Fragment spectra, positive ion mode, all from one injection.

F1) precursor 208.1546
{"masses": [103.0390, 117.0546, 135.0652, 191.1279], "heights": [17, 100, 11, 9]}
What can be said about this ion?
Ion C9H22NO4+, likely [M+NH4]+ of C9H18O4; structure open. Much of the strong signal is not assigned to this ion. It comes off at 415 s.

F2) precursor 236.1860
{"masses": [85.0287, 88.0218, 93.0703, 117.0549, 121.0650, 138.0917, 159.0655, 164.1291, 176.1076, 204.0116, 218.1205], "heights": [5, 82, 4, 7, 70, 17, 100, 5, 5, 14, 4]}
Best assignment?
Formula: undetermined. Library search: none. It comes off at 417 s.

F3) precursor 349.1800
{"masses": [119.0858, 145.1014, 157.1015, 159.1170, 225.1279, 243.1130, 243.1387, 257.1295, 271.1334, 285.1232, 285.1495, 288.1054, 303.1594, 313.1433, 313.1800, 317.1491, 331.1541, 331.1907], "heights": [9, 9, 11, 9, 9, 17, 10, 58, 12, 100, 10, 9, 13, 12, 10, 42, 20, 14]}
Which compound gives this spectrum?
Reads as calcium adduct ion (CaC17H29N2O3+). Confidence 0.54. It comes off at 418 s.

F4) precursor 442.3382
{"masses": [99.0806, 115.0755, 117.0912, 175.1332, 233.1752, 251.1857, 425.3114], "heights": [4, 10, 100, 42, 11, 5, 12], "assignment": ["C6H11O+", "C6H11O2+", "C6H13O2+", "C9H19O3+", "C12H25O4+", "C12H27O5+", "C21H45O8+"]}
Best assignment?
[M+NH4]+ of C21H44O8, probably PPG (7), CC(O)COC(C)COC(C)COC(C)COC(C)COC(C)COC(C)CO. Likely class: Organooxygen compounds. Confidence 0.74. It comes off at 419 s.
Structure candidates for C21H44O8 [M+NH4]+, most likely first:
0.74 PPG (7), CC(O)COC(C)COC(C)COC(C)COC(C)COC(C)COC(C)CO
0.04 CC(O)COCC(C)OCC(C)OCC(C)OCC(C)OCC(C)OCC(C)O
0.22 not listed

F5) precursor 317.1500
{"masses": [212.1071, 229.1344, 240.1026, 243.1137, 257.1289, 285.1235, 317.1465], "heights": [6, 16, 4, 15, 100, 89, 8], "assignment": ["C14H14NO+", "C14H17N2O+", "C15H14NO2+", "C14H15N2O2+", "C15H17N2O2+", "C16H17N2O3+", "C17H21N2O4+ (precursor)"]}
What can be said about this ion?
Ion C17H21N2O4+, likely [M+H]+ of C17H20N2O4; structure open. Confidence 0.84. It comes off at 421 s.

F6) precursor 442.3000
{"masses": [83.0858, 89.0599, 99.0442, 99.0806, 111.0807, 115.0756, 117.0549, 117.0912, 127.0756, 133.0862, 143.1070, 155.1069, 175.1332, 233.1752, 251.1857, 425.3123], "heights": [6, 9, 10, 5, 6, 11, 6, 100, 7, 6, 17, 5, 41, 15, 5, 11], "assignment": ["C6H11+", "C4H9O2+", "C5H7O2+", "C6H11O+", "C7H11O+", "C6H11O2+", "C5H9O3+", "C6H13O2+", "C7H11O2+", "C6H13O3+", "C8H15O2+", "C9H15O2+", "C9H19O3+", "C12H25O4+", "C12H27O5+", ""]}
Annotation?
Ion C20H44NO9+, likely [M+NH4]+ of C20H40O9; structure open. Confidence 0.87. It comes off at 423 s.

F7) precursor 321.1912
{"masses": [89.0600, 95.0857, 99.0443, 101.0963, 107.0858, 119.0857, 135.0805, 145.1016, 157.1018, 159.0657, 159.1172, 229.1231, 243.1387, 257.1543, 261.1491, 275.1646, 285.1487, 303.1593], "heights": [42, 24, 33, 31, 29, 24, 26, 24, 27, 100, 25, 27, 31, 35, 35, 37, 27, 58], "assignment": ["C4H9O2+", "C7H11+", "C5H7O2+", "C6H13O+", "C8H11+", "C9H11+", "C9H11O+", "C11H13+", "C12H13+", "C7H11O4+", "C12H15+", "", "", "", "", "", "", ""]}
What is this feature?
Ion C15H29O7+, likely [M+H]+ of C15H28O7; structure open. A better scan would help confirm this. Confidence 0.92. It comes off at 425 s.

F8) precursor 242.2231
{"masses": [95.0859, 100.1123, 101.0598, 111.0444, 129.0550, 140.1184, 141.1388, 154.1342, 161.1328, 168.1386, 168.1754, 179.1067, 182.1541, 201.1122, 201.1310, 207.1376, 210.1967, 242.2233], "heights": [1, 1, 1, 1, 1, 15, 2, 10, 1, 7, 1, 1, 2, 1, 1, 1, 4, 100], "assignment": ["C7H11+", "C6H14N+", "", "", "", "C7H14N3+", "C8H17N2+", "C8H16N3+", "", "C10H18NO+", "C11H22N+", "", "C11H20NO+", "", "", "", "C12H24N3+", "C13H28N3O+ (precursor)"]}
Identity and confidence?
Ion C13H28N3O+, likely [M+H]+ of C13H27N3O; structure open. Confidence 0.72. It comes off at 425 s.

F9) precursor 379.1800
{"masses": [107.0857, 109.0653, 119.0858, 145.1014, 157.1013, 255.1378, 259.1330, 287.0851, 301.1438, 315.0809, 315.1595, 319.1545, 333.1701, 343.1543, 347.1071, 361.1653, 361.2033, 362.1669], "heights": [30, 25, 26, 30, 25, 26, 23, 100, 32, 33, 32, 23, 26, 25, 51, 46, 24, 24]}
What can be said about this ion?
Small ions: 157.1013 C12H13+, 145.1014 C11H13+, 119.0858 C9H11+, 109.0653 C7H9O+, 107.0857 C8H11+. Formula: undetermined. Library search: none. It comes off at 427 s.

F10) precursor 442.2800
{"masses": [81.0701, 87.0442, 89.0599, 99.0442, 99.0805, 115.0755, 117.0548, 117.0912, 123.0807, 133.0861, 175.1332, 177.1125, 183.1022, 233.1750, 407.1617, 407.2079, 425.2169, 425.3112], "heights": [7, 11, 58, 96, 13, 15, 6, 100, 7, 35, 41, 8, 10, 14, 8, 6, 6, 11], "assignment": ["C6H9+", "C4H7O2+", "C4H9O2+", "C5H7O2+", "C6H11O+", "C6H11O2+", "C5H9O3+", "C6H13O2+", "C8H11O+", "C6H13O3+", "C9H19O3+", "C8H17O4+", "C10H15O3+", "C12H25O4+", "", "", "", ""]}
What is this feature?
Best ion formula, uncertain: C23H40NO7+. This spectrum alone may not be enough to confirm it. Confidence 0.63. It comes off at 428 s.

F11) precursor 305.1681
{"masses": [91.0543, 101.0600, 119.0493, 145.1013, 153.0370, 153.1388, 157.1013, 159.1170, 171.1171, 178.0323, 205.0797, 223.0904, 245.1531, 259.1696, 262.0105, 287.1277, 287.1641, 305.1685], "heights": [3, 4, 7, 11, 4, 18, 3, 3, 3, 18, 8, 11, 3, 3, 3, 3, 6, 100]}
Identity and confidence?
Small ions: 171.1171 C13H15+, 159.1170 C12H15+, 157.1013 C12H13+, 153.1388 C9H17N2+, 145.1013 C11H13+, 101.0600 C5H9O2+, 91.0543 C7H7+. Formula: undetermined. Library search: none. It comes off at 429 s.

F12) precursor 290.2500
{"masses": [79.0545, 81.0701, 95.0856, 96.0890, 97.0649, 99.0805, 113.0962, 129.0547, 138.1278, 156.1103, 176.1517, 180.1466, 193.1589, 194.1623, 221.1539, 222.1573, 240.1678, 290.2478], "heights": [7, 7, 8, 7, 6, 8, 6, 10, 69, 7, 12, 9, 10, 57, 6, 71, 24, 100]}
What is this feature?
Small ions: 81.0701 C6H9+, 79.0545 C6H7+. Formula: undetermined. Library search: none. It comes off at 429 s.

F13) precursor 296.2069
{"masses": [89.0599, 101.0599, 113.0963, 117.0548, 145.1225, 174.1279, 175.1314, 178.0689, 223.1178, 261.1491, 278.1197, 279.1587, 279.1815], "heights": [19, 27, 18, 100, 15, 10, 14, 7, 9, 6, 5, 7, 4], "assignment": ["C4H9O2+", "C5H9O2+", "C7H13O+", "C5H9O3+", "C8H17O2+", "", "", "", "C9H19O6+", "", "", "", "C13H27O6+"]}
Best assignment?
Ion C13H30NO6+, likely [M+NH4]+ of C13H26O6; structure open. Confidence 0.90. It comes off at 431 s.
Structure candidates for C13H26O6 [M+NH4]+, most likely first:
0.44 methyl 2-[2-[2-(2-butoxyethoxy)ethoxy]ethoxy]acetate, CCCCOCCOCCOCCOCC(=O)OC
0.03 3-[2-[2-(2-butoxyethoxy)ethoxy]ethoxy]propanoic acid, CCCCOCCOCCOCCOCCC(=O)O
0.53 not listed

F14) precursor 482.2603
{"masses": [83.0492, 111.0442, 115.0756, 129.0548, 143.0706, 155.0706, 161.0810, 173.0816, 187.0969, 217.1071, 249.1329, 261.1320, 387.1810, 419.2137, 429.1858, 433.1971, 447.2049, 465.2169], "heights": [23, 62, 24, 23, 30, 95, 37, 46, 100, 100, 32, 24, 17, 18, 25, 21, 28, 20], "assignment": ["C5H7O+", "C6H7O2+", "C6H11O2+", "C6H9O3+", "C7H11O3+", "C8H11O3+", "C7H13O4+", "C8H13O4+", "C9H15O4+", "C10H17O5+", "C11H21O6+", "", "", "", "", "", "", ""]}
Which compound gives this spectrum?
Ion C21H40NO11+, likely [M+NH4]+ of C21H36O11; structure open. Confidence 0.89. It comes off at 432 s.

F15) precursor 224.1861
{"masses": [86.0602, 87.0443, 101.0963, 103.0755, 119.0705, 160.1335, 189.1277, 207.1384], "heights": [13, 39, 8, 100, 14, 12, 5, 7], "assignment": ["", "C4H7O2+", "C6H13O+", "C5H11O2+", "C5H11O3+", "C8H18NO2+", "", ""]}
Annotation?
Ion C10H26NO4+, likely [M+NH4]+ of C10H22O4; structure open. Confidence 0.70. It comes off at 432 s.
Structure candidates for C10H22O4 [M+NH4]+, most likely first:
0.19 1-[2-(2,2-dimethoxyethoxy)ethoxy]butane, CCCCOCCOCC(OC)OC
0.81 not listed

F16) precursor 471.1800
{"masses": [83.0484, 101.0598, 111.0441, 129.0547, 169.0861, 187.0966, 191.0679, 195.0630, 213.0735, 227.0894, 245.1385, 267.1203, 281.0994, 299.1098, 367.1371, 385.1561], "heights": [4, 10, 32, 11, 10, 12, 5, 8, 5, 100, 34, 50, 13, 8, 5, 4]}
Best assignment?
Small ions: 129.0547 C6H9O3+, 111.0441 C6H7O2+, 101.0598 C5H9O2+. Formula: undetermined. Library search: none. It comes off at 433 s.

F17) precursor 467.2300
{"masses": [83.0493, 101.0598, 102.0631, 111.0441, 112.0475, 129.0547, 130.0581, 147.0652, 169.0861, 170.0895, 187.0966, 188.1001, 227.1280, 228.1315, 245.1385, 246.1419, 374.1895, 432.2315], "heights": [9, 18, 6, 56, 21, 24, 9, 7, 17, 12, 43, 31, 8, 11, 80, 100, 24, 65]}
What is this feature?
Small ions: 147.0652 C6H11O4+, 129.0547 C6H9O3+, 111.0441 C6H7O2+, 101.0598 C5H9O2+, 83.0493 C5H7O+. Formula: undetermined. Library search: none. It comes off at 433 s.

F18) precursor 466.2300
{"masses": [83.0493, 101.0598, 111.0442, 129.0547, 147.0653, 155.0704, 169.0861, 187.0967, 227.1281, 245.1385, 373.1861, 431.2281], "heights": [6, 13, 38, 19, 5, 7, 16, 42, 11, 100, 16, 39], "assignment": ["C5H7O+", "C5H9O2+", "C6H7O2+", "C6H9O3+", "C6H11O4+", "C8H11O3+", "C9H13O3+", "C9H15O4+", "C12H19O4+", "C12H21O5+", "C18H29O8+", ""]}
What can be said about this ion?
Best ion formula, uncertain: C20H36NO11+. Confidence 0.68. It comes off at 435 s.
Structure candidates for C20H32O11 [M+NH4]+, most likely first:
0.36 CC(O)CC(=O)OC(C)CC(=O)OC(C)CC(=O)OC(C)CC(=O)OC(C)CC(=O)O
0.64 not listed

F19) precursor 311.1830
{"masses": [88.0218, 95.0856, 105.0703, 107.0858, 119.0858, 125.0963, 133.1014, 135.0809, 159.1170, 173.0965, 187.1118, 187.1270, 191.1067, 205.1221, 219.1017, 233.1171, 279.1222, 311.1826], "heights": [7, 8, 6, 13, 7, 15, 7, 6, 6, 7, 6, 15, 6, 7, 7, 6, 6, 100], "assignment": ["", "C7H11+", "C8H9+", "C8H11+", "C9H11+", "C8H13O+", "C10H13+", "C9H11O+", "C12H15+", "C12H13O+", "C13H15O+", "", "C12H15O2+", "C13H17O2+", "", "", "", "C15H28NaO5+ (precursor)"]}
Best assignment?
Ion C15H28NaO5+, likely [M+Na]+ of C15H28O5; structure open. This ion alone may not settle the call. Confidence 0.89. It comes off at 437 s.

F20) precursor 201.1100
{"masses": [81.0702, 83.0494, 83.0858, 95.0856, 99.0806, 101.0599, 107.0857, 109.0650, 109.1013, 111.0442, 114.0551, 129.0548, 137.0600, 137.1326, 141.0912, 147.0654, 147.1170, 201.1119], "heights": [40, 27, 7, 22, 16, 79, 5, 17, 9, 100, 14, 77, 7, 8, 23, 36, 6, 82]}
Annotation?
Possibly a dimer of the ion at 101.0599. Small ions: 129.0548 C6H9O3+. Formula: undetermined. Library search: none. It comes off at 438 s.

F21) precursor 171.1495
{"masses": [81.0701, 83.0858, 88.9528, 89.0711, 93.0700, 97.0649, 97.1013, 121.1015, 139.1119, 171.1494], "heights": [3, 15, 3, 72, 4, 3, 5, 3, 5, 100], "assignment": ["C6H9+", "C6H11+", "", "C3H9N2O+", "C7H9+", "C6H9O+", "C7H13+", "", "", "C9H19N2O+ (precursor)"]}
Best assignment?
Ion C9H19N2O+, likely [M+H]+ of C9H18N2O; structure open. Confidence 0.89. It comes off at 438 s.
Structure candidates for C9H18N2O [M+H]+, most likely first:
0.14 3-Cyclohexyl-1,1-dimethylurea, CN(C)C(=O)NC1CCCCC1
0.05 1-Cyclohexyl-3-ethylurea, CCNC(=O)NC1CCCCC1
0.81 not listed

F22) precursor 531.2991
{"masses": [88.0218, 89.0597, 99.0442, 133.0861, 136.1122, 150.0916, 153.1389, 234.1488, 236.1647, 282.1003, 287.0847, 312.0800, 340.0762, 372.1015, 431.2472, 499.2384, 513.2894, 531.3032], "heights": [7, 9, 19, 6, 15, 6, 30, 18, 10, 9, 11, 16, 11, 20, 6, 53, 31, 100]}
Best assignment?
Neutral losses: H2O to 513.2894. Small ions: 153.1389 C9H17N2+, 150.0916 C9H12NO+, 136.1122 C9H14N+, 133.0861 C6H13O3+, 99.0442 C5H7O2+, 89.0597 C4H9O2+. Formula: undetermined. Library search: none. It comes off at 440 s.

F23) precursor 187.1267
{"masses": [83.0858, 88.0217, 142.0688, 187.1266], "heights": [21, 100, 5, 50], "assignment": ["C6H11+ from *C1CCCCC1", "C3H6NS+", "C7H12NS+", "C9H19N2S+ (precursor)"]}
Annotation?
[M+H]+ of C9H18N2S, probably 3-cyclohexyl-1,1-dimethylthiourea, CN(C)C(=S)NC1CCCCC1. Confidence 0.75. It comes off at 441 s.
Structure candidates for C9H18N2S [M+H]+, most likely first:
0.75 3-cyclohexyl-1,1-dimethylthiourea, CN(C)C(=S)NC1CCCCC1
0.25 not listed

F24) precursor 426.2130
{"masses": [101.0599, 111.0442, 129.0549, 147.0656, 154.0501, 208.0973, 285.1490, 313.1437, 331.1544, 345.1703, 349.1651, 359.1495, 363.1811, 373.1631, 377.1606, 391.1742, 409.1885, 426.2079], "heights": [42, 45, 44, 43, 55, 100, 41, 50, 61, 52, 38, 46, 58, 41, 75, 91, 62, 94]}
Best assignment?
Small ions: 154.0501 C7H8NO3+, 147.0656 C6H11O4+, 129.0549 C6H9O3+, 111.0442 C6H7O2+, 101.0599 C5H9O2+. Formula: undetermined. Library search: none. It comes off at 442 s.

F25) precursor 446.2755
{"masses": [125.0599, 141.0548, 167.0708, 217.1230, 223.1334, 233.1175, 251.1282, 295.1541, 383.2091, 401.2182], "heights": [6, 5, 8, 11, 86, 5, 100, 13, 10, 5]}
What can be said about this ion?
Best ion formula, uncertain: C22H40NO8+. Much of the strong signal is not assigned to this ion. It comes off at 443 s.

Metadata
Source given for the study: environmental samples
Instrument: Q Exactive
Study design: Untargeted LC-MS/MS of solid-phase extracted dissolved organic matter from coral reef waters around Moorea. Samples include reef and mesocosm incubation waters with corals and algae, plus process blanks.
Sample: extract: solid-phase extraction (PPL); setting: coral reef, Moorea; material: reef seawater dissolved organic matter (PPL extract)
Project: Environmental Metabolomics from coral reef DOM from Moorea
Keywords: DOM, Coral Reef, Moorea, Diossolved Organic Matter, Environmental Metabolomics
